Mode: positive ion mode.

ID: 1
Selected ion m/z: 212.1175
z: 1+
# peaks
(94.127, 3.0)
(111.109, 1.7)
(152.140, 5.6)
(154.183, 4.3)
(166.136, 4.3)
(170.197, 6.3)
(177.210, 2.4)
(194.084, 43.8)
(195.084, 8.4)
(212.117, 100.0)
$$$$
Ion formula probably C13H14N3+. Confidence 0.56. Elutes at 3.0 min.
Structure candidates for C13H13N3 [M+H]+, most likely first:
- Trp-P-1, Cc1c(N)nc(C)c2c1[nH]c1ccccc12 (10%)
- Varenicline, c1cnc2cc3c(cc2n1)C1CNCC3C1 (5%)
- not listed (85%)

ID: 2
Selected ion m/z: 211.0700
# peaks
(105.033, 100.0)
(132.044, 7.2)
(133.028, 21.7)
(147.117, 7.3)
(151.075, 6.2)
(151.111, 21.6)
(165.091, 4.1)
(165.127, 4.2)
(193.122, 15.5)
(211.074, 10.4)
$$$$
Tentative formulas, best first: C9H11N2O4+, score 0.11. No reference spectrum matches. Elutes at 4.5 min.

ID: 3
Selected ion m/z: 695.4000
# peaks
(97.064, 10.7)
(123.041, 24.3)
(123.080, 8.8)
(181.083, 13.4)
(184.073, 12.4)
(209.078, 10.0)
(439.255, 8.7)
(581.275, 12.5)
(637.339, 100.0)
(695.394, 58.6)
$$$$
Small ions: 123.080 C8H11O+. No formula scored well. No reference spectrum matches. Elutes at 9.4 min.

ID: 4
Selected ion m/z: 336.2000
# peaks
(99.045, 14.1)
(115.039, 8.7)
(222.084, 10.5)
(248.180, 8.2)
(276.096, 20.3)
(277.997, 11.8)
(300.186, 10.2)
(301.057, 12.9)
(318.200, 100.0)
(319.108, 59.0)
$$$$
Ion formula probably C15H30NO7+. Another ion of the same compound would help confirm this. Elutes at 13.0 min.

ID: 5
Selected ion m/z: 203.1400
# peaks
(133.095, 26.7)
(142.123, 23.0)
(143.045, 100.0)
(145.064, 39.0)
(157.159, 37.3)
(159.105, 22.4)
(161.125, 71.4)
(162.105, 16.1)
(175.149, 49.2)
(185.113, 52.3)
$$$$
No formula scored well. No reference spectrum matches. Elutes at 14.6 min.

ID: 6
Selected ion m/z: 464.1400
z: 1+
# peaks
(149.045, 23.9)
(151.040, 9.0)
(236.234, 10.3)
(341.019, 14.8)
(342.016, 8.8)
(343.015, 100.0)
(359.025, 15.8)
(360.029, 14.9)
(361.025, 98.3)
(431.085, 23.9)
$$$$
Small ions: 149.045 C6H5N4O+. No formula scored well. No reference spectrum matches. Elutes at 16.5 min.

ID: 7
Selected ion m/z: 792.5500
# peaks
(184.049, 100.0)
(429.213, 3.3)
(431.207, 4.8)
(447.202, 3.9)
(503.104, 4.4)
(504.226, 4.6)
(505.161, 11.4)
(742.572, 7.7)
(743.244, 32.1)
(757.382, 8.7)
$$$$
Ion formula probably C45H79NO8P+. A better scan would help confirm this. Confidence 0.72. Elutes at 17.2 min.

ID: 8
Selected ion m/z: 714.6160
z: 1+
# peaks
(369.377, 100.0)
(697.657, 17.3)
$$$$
Ion formula probably C49H80NO2+. A better scan would help confirm this. Much of the strong signal is not assigned to this ion. Elutes at 28.1 min.

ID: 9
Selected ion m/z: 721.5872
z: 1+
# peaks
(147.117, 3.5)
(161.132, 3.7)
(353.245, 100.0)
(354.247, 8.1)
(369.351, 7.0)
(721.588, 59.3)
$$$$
Fragments: 369.351 C27H45+, 353.245 C22H34NaO2+. Tentatively the lipid CE 22:5 (C49H78O2, [M+Na]+). Confidence 0.66. Elutes at 28.5 min.

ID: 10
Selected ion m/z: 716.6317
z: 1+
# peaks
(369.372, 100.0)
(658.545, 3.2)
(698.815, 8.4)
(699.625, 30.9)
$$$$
Probably CE 22:5, C49H78O2, as [M+NH4]+. A better scan would help confirm this. Confidence 0.74. Elutes at 28.5 min.

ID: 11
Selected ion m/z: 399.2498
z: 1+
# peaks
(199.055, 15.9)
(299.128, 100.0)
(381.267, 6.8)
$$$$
Composition C18H40O7P+; not identified further. A better scan would help confirm this. Elutes at 31.5 min.

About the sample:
Source: Homo sapiens
Mass spectrometer: LTQ Velos ETD
This injection: material: blood plasma; method: LC-MS/MS lipidomics positive mode; clinical group: reference population, no known metabolic disease
Title: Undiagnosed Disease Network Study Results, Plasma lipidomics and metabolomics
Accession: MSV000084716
